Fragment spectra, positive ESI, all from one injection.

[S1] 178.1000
178.0997, 100.0 [C8H17ClNO+ precursor]
97.1014, 63.7 [C7H13+ (CH4ClNO lost)]
83.0858, 42.4 [C6H11+ (C2H6ClNO lost)]
125.0964, 31.8
100.1123, 10.7 [C6H14N+ (C2H3ClO lost)]
107.0857, 10.4
86.0603, 9.7 [C4H8NO+ (C4H9Cl lost)]
142.1229, 8.7 [C8H16NO+ (HCl lost)]
100.0758, 5.8 [C5H10NO+ (C3H7Cl lost)]
81.0702, 5.1 [C6H9+ (C2H8ClNO lost)]
-> Tentatively 8-chlorooctanamide, NC(=O)CCCCCCCCl (C8H16ClNO, [M+H]+). Likely class: Fatty Acyls. (p = 0.64). Retention 396 s.
Structure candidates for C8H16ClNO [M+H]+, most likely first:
- 8-chlorooctanamide, NC(=O)CCCCCCCCl 64%
- something else 36%

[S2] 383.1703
383.1685, 100.0 [C19H27O8+ precursor]
267.1205, 31.4
227.0895, 15.0
99.0443, 10.3 [C5H7O2+]
157.0863, 9.8 [C8H13O3+]
305.1388, 9.2 [C17H21O5+ (C2H6O3 lost)]
111.0441, 9.2 [C6H7O2+]
245.1394, 8.7 [C12H21O5+]
287.1279, 8.0 [C17H19O4+ (C2H8O4 lost)]
259.1331, 8.0 [C16H19O3+]
-> Ion formula probably C19H27O8+. (p = 0.57). Retention 395 s.

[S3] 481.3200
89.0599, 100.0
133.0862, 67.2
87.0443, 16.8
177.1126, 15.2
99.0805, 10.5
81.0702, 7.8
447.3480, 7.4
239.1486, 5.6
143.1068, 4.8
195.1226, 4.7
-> Ranked ion formulas (unconfirmed): C24H49O7S+, score 0.14. By mass alone: 133.0862 C6H13O3+, 99.0805 C6H11O+, 89.0599 C4H9O2+, 87.0443 C4H7O2+, 81.0702 C6H9+. Possible markers: 133.0862 (polyethylene glycol unit), 89.0599 (polyethylene glycol unit). Retention 373 s.

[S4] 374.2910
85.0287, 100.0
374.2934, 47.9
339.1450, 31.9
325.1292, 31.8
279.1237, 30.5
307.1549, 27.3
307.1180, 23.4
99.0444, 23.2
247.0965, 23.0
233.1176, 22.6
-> Ion formula C20H40NO5+; adduct and structure open. This scan alone may not settle the call. Retention 414 s.

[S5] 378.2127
157.0863, 100.0 [C8H13O3+]
99.0442, 43.2 [C5H7O2+]
245.1387, 30.8 [C12H21O5+]
343.1776, 21.7
111.0442, 17.2 [C6H7O2+]
187.0969, 12.4 [C9H15O4+]
129.0547, 6.8 [C6H9O3+]
101.0599, 6.1 [C5H9O2+]
361.1652, 5.7
169.0864, 5.6 [C9H13O3+]
-> Ion formula probably C17H32NO8+. (p = 0.81). Retention 402 s.

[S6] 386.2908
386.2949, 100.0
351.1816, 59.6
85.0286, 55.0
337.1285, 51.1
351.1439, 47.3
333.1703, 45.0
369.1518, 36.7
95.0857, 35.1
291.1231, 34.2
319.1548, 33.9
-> By mass alone: 95.0857 C7H11+, 85.0286 C4H5O2+. Retention 411 s.

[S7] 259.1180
87.0443, 100.0 [C4H7O2+]
155.0706, 79.5 [C8H11O3+]
177.0912, 40.7 [C11H13O2+ (CH6O4 lost)]
199.9532, 35.8
149.0965, 31.2 [C10H13O+]
177.0549, 31.0 [C10H9O3+ (C2H10O3 lost)]
198.1856, 23.8
121.1012, 23.5 [C9H13+]
107.0859, 22.6 [C8H11+]
199.1116, 20.6
-> C12H19O6+; most likely C12H18O6 as [M+H]+. No structure assigned. (p = 0.85). Retention 412 s.

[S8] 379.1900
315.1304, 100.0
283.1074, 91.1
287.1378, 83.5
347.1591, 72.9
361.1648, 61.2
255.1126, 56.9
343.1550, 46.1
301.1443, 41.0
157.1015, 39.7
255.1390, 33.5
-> By mass alone: 157.1015 C12H13+. Retention 391 s.

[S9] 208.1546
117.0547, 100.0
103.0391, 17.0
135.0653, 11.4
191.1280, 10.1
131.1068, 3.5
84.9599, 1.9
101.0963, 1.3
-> C9H22NO4+; most likely C9H18O4 as [M+NH4]+. No structure assigned. Some main peaks are unassigned, so the spectrum may be mixed. Retention 415 s.

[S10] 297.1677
297.1667, 100.0 [C14H26NaO5+ precursor]
141.0549, 23.1 [C7H9O3+]
191.1071, 22.8 [C12H15O2+]
219.1023, 21.8
279.1588, 19.2
177.0912, 17.9 [C11H13O2+]
205.1223, 16.4 [C13H17O2+ (CH9NaO3 lost)]
123.0806, 16.1 [C8H11O+]
205.0863, 15.9
107.0858, 15.8 [C8H11+]
-> C14H26NaO5+; most likely C14H26O5 as [M+Na]+. No structure assigned. Another ion of the same compound would help confirm this. (p = 0.81). Retention 393 s.

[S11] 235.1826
217.1722, 100.0
161.1093, 66.8
235.1835, 57.1 [C12H28O2P+ precursor]
179.1200, 10.4 [C8H20O2P+ (C4H8 lost)]
137.1327, 9.5
175.1121, 7.9
95.0857, 7.6
81.0702, 7.5
217.1249, 6.9
175.0757, 5.9
-> C12H28O2P+; most likely C12H27O2P as [M+H]+. No structure assigned. (p = 0.80). Retention 393 s.

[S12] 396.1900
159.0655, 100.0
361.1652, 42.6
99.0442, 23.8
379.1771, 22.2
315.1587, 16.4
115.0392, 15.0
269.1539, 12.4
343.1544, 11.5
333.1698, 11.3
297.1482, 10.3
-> By mass alone: 159.0655 C7H11O4+, 115.0392 C5H7O3+, 99.0442 C5H7O2+. Retention 384 s.

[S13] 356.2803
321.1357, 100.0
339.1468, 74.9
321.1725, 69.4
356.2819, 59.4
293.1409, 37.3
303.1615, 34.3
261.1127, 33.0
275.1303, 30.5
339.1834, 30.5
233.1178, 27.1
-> Ion formula probably C20H38NO4+. Some main peaks are unassigned, so the spectrum may be mixed. Retention 379 s.

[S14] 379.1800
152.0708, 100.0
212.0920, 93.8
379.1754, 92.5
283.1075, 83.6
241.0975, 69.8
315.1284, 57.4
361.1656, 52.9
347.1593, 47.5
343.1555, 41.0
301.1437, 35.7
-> By mass alone: 152.0708 C8H10NO2+. Retention 387 s.

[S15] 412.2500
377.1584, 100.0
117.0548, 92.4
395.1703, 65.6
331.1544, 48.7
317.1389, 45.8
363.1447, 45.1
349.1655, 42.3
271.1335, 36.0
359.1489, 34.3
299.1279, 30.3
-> By mass alone: 117.0548 C5H9O3+. Retention 389 s.

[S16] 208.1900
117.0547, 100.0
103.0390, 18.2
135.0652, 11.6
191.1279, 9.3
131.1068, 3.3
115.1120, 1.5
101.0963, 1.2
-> Ion formula probably C10H26NO3+. This scan alone may not settle the call. Some main peaks are unassigned, so the spectrum may be mixed. Retention 414 s.

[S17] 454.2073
419.1674, 100.0
373.1650, 63.1 [C21H25O6+ (CH7NO3 lost)]
401.1530, 52.0
359.1494, 46.7 [C20H23O6+ (C2H9NO3 lost)]
437.1830, 46.0 [C22H29O9+ (NH3 lost)]
405.1541, 43.6 [C21H25O8+ (CH7NO lost)]
313.1435, 35.3 [C19H21O4+]
387.1415, 32.2
401.1977, 32.1
391.1770, 31.2 [C21H27O7+ (CH5NO2 lost)]
-> Ion formula C22H32NO9+; adduct and structure open. (p = 1.00). Retention 381 s.

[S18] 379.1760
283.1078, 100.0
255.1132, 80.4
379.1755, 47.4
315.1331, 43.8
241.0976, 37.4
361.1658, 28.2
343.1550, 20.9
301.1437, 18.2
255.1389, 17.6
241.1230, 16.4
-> C20H27O7+; most likely C20H26O7 as [M+H]+. No structure assigned. Retention 380 s.

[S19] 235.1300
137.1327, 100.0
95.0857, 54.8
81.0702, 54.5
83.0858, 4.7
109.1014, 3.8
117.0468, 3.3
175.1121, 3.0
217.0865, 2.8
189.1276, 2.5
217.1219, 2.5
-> By mass alone: 137.1327 C10H17+, 95.0857 C7H11+, 81.0702 C6H9+. Retention 385 s.

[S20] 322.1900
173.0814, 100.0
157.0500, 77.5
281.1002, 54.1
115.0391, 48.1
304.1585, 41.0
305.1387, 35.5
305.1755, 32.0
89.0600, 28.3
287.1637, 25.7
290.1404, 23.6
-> By mass alone: 115.0391 C5H7O3+, 89.0600 C4H9O2+. Possible markers: 89.0600 (polyethylene glycol unit). Retention 410 s.

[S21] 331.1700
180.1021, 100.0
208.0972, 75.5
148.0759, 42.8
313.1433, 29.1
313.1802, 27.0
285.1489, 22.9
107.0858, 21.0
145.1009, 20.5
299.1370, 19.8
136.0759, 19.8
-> By mass alone: 145.1009 C11H13+, 136.0759 C8H10NO+, 107.0858 C8H11+. Possible markers: 136.0759 (tyrosine immonium). Retention 417 s.

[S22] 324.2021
187.0969, 100.0
117.0548, 83.7 [C5H9O3+]
243.1226, 70.4 [C12H19O5+ (C2H11NO2 lost)]
111.0442, 41.3 [C6H7O2+]
161.0815, 19.9 [C7H13O4+]
307.1544, 19.0
155.1069, 18.3 [C9H15O2+]
129.0549, 17.3 [C6H9O3+]
101.0599, 16.4 [C5H9O2+]
199.0967, 14.6
-> C14H30NO7+; most likely C14H26O7 as [M+NH4]+. No structure assigned. This scan alone may not settle the call. (p = 0.90). Retention 384 s.

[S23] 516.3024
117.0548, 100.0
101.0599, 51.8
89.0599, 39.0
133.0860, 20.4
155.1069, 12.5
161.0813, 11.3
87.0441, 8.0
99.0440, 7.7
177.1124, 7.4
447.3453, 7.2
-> Ranked ion formulas (unconfirmed): C22H46NO12+, score 0.56. If right, neutral C22H42O12, [M+NH4]+. Assuming C22H46NO12+: fragment formulas: 177.1124 C8H17O4+, 161.0813 C7H13O4+, 155.1069 C9H15O2+, 133.0860 C6H13O3+, 117.0548 C5H9O3+, 101.0599 C5H9O2+, 99.0440 C5H7O2+, 89.0599 C4H9O2+, 87.0441 C4H7O2+. Retention 377 s.

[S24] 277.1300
157.0499, 100.0 [C7H9O4+]
156.0741, 21.5
260.1213, 16.1
133.0498, 15.9 [C5H9O4+]
155.0706, 12.8 [C8H11O3+]
129.0184, 9.6 [C5H5O4+]
105.0184, 6.9 [C3H5O4+]
87.0443, 5.8 [C4H7O2+]
174.0846, 4.3
203.0915, 4.2 [C9H15O5+ (C3H6O2 lost)]
-> Tentatively Triethyl citrate, CCOC(=O)CC(O)(CC(=O)OCC)C(=O)OCC or a related isomer (C12H20O7, [M+H]+). (p = 0.60). Retention 411 s.
Structure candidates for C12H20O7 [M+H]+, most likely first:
- Triethyl citrate, CCOC(=O)CC(O)(CC(=O)OCC)C(=O)OCC 20%
- something else 80%

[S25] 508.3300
508.3288, 100.0 [C28H46NO7+ precursor]
110.0967, 58.1 [C7H12N+]
490.3174, 54.7 [C28H44NO6+ (H2O lost)]
89.0599, 18.0
472.3065, 16.7 [C28H42NO5+ (2 H2O lost)]
133.0862, 12.7
434.3277, 10.7 [C26H44NO4+ (C2H2O3 lost)]
416.3165, 4.5 [C26H42NO3+ (C2H4O4 lost)]
177.1125, 4.4
93.0700, 4.3 [C7H9+]
-> C28H46NO7+; most likely C28H45NO7 as [M+H]+. No structure assigned. (p = 0.85). Retention 375 s.

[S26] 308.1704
101.0599, 100.0 [C5H9O2+]
87.0443, 91.1 [C4H7O2+]
119.0705, 89.4 [C5H11O3+]
155.0705, 44.1 [C8H11O3+]
173.0813, 34.9 [C8H13O4+]
205.1075, 34.4 [C9H17O5+]
187.0968, 18.6 [C9H15O4+]
273.1335, 11.6 [C13H21O6+ (H2O + NH3 lost)]
201.1123, 11.1 [C10H17O4+]
111.0443, 8.1 [C6H7O2+]
-> Tentatively COC(=O)CC(C)OC(=O)CC(C)OC(=O)CC(C)O (C13H22O7, [M+NH4]+). Likely class: Carboxylic acids and derivatives. (p = 0.51). Retention 374 s.
Structure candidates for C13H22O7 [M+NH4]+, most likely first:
- COC(=O)CC(C)OC(=O)CC(C)OC(=O)CC(C)O 51%
- something else 49%

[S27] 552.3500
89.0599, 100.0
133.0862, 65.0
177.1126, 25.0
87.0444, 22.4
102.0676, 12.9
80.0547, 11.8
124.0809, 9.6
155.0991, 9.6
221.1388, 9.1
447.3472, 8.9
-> By mass alone: 133.0862 C6H13O3+, 89.0599 C4H9O2+, 87.0444 C4H7O2+. Possible markers: 133.0862 (polyethylene glycol unit), 89.0599 (polyethylene glycol unit). Retention 383 s.

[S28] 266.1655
266.1654, 100.0 [C17H20N3+ precursor]
224.1186, 44.8 [C14H14N3+ (C3H6 lost)]
143.1069, 10.2
83.0858, 10.1 [C6H11+]
111.0806, 9.7
129.0912, 8.2
217.1440, 4.6
155.1068, 3.0
117.0547, 2.3
223.1108, 2.2
-> C17H20N3+; most likely C17H19N3 as [M+H]+. No structure assigned. (p = 0.80). Retention 376 s.

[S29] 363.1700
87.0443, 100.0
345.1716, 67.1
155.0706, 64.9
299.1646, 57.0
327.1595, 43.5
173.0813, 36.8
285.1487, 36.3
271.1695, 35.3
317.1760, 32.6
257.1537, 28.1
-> Likely calcium adduct ion: CaC15H31O7+. (p = 0.62). Retention 373 s.

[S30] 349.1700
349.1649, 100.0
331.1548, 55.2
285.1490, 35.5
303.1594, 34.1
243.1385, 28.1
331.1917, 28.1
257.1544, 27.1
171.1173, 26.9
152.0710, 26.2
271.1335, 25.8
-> Likely calcium adduct ion: CaC15H32NO3Cl+. (p = 0.51). Retention 391 s.

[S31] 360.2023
149.0600, 100.0 [C9H9O2+]
85.0287, 32.0 [C4H5O2+]
105.0337, 6.7 [C7H5O+]
283.1902, 5.8 [C16H27O4+ (CH3NO3 lost)]
293.1383, 2.8
325.1643, 2.6
265.1078, 2.6
311.1490, 2.4
311.1125, 2.4
247.1331, 2.3
-> Tentatively O=C(OCCOCCOCCOCCOCCO)c1ccccc1 or a related isomer (C17H26O7, [M+NH4]+). (p = 0.51). Retention 389 s.
Structure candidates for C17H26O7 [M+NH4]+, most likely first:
- O=C(OCCOCCOCCOCCOCCO)c1ccccc1 19%
- something else 81%

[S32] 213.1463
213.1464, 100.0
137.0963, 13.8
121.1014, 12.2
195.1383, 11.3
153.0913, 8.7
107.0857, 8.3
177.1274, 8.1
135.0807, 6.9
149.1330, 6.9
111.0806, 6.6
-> Ion formula C10H22NaO3+; adduct and structure open. Another ion of the same compound would help confirm this. Retention 405 s.

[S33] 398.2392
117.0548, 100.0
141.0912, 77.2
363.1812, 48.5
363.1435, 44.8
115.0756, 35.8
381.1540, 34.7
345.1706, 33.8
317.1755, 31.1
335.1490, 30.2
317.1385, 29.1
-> C17H36NO9+; most likely C17H32O9 as [M+NH4]+. No structure assigned. Some main peaks are unassigned, so the spectrum may be mixed. Retention 386 s.

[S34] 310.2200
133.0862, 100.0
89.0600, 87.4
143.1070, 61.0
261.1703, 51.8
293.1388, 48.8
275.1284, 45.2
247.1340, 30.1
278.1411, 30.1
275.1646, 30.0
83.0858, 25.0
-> By mass alone: 89.0600 C4H9O2+, 83.0858 C6H11+. Possible markers: 89.0600 (polyethylene glycol unit). Retention 413 s.

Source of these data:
Source given for the study: environmental samples
Instrument: Q Exactive
This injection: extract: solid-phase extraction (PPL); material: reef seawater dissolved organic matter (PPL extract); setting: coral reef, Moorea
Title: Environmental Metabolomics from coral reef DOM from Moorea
